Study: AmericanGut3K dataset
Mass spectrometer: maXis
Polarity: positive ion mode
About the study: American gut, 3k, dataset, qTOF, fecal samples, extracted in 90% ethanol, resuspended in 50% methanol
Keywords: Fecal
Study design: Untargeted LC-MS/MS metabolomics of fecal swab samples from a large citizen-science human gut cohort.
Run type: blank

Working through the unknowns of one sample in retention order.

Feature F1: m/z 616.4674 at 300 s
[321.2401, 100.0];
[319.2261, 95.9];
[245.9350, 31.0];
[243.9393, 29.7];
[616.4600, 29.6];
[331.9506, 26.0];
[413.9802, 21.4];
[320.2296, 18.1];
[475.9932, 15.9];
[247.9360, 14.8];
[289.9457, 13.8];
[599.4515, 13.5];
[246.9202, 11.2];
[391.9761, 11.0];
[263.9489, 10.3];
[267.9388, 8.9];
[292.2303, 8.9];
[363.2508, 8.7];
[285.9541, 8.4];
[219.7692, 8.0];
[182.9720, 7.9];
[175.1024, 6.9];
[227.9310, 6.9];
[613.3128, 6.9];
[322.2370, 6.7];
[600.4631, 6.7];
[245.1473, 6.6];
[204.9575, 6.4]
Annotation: Tentative composition C30H66NO11+. A better scan would help confirm this.

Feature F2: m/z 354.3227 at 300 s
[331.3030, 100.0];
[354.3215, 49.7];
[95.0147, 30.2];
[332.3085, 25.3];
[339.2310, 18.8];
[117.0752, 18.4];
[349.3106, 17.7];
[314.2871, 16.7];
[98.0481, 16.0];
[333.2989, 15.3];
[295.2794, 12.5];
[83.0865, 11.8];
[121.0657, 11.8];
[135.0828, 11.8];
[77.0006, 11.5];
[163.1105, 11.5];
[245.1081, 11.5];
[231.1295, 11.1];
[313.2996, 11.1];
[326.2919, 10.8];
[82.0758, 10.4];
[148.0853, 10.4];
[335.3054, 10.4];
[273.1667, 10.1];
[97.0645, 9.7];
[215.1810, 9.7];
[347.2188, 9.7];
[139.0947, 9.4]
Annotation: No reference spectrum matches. No confident formula. Neutral losses: C2H4 to 326.2919.

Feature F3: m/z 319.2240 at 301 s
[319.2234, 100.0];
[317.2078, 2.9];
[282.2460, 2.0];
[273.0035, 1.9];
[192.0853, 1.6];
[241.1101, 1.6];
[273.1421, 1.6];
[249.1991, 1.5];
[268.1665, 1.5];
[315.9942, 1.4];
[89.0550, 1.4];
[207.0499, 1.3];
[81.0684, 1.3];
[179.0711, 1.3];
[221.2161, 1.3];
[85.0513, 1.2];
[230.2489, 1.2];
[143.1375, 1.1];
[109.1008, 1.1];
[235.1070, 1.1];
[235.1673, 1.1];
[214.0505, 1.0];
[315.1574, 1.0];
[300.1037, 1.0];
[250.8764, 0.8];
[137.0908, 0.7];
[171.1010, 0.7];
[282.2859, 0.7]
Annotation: Ion formula C18H32NaO3+; adduct and structure open. Another ion of the same compound would help confirm this.

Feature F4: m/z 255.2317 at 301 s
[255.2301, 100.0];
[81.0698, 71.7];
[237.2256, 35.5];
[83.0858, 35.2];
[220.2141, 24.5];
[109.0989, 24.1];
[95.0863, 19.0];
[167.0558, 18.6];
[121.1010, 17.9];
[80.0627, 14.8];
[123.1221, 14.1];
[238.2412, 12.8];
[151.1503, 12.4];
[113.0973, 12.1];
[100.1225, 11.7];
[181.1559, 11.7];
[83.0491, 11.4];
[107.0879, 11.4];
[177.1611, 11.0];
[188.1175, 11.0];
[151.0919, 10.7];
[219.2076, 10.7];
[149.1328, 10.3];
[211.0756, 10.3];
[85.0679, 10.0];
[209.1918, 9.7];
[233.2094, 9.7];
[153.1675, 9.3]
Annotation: Ion formula C16H31O2+; adduct and structure open.

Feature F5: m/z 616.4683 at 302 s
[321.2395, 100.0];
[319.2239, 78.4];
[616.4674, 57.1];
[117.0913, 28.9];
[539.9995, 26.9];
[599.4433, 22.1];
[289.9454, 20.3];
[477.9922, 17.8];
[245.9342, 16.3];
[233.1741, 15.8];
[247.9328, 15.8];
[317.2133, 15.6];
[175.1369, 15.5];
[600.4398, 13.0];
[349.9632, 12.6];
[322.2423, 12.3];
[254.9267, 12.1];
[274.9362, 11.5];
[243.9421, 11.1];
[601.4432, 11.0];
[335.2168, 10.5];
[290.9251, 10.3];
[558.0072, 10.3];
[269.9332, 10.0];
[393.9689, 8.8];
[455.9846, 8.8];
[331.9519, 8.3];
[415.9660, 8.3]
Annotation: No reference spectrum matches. No confident formula. Neutral losses: NH3 to 599.4433. By mass alone: 117.0913 C6H13O2+.

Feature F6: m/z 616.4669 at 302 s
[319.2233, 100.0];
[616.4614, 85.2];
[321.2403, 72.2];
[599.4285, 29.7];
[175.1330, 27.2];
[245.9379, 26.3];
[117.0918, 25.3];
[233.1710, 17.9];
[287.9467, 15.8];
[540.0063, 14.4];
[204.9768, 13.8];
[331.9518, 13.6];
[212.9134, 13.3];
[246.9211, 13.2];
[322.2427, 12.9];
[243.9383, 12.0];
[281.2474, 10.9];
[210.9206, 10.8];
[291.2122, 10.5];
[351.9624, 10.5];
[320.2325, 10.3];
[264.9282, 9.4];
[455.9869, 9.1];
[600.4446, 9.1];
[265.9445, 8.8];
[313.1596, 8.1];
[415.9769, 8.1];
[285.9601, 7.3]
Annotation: Tentative composition C30H66NO11+. A better scan would help confirm this. Some main peaks are unassigned, so the spectrum may be mixed.

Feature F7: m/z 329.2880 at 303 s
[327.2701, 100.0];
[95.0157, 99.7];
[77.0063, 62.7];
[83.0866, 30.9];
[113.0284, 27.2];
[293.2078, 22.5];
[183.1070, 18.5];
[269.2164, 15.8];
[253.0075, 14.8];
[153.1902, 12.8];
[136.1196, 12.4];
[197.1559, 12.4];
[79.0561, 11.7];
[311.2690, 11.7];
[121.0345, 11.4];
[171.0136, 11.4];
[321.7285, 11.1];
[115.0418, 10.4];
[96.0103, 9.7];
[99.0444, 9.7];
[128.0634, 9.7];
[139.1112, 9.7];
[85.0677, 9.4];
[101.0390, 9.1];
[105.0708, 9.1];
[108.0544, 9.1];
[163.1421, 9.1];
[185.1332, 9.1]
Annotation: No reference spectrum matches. No confident formula. By mass alone: 101.0390 C8H5+, 99.0444 C5H7O2+.

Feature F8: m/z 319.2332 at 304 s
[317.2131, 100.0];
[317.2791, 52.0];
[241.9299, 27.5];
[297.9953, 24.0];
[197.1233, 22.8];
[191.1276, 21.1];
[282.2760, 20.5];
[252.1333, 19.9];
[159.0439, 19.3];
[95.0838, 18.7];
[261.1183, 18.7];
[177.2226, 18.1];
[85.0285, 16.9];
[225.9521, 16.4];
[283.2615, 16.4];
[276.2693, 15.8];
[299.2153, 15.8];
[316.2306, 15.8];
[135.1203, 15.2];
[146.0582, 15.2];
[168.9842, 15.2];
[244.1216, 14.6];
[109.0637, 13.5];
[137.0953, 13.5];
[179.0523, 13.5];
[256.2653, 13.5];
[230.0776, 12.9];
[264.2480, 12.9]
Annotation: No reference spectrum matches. No confident formula. By mass alone: 85.0285 C4H5O2+.
